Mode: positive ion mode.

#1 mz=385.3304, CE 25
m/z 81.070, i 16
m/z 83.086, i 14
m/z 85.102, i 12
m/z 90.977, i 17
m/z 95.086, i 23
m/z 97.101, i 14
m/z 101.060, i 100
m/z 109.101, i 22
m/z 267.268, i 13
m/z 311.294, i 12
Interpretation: Tentative formulas, best first: C23H45O4+, score 0.86. Top candidate: [M+H]+ of C23H44O4. Under C23H45O4+: fragment formulas: 311.294 C20H39O2+, 267.268 C18H35O+, 109.101 C8H13+, 101.060 C5H9O2+, 97.101 C7H13+, 95.086 C7H11+, 85.102 C6H13+, 83.086 C6H11+, 81.070 C6H9+. Observed at 4.6 min.

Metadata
Source: Homo sapiens
Acquired on: ABI Sciex 6600 TripleTOF
Study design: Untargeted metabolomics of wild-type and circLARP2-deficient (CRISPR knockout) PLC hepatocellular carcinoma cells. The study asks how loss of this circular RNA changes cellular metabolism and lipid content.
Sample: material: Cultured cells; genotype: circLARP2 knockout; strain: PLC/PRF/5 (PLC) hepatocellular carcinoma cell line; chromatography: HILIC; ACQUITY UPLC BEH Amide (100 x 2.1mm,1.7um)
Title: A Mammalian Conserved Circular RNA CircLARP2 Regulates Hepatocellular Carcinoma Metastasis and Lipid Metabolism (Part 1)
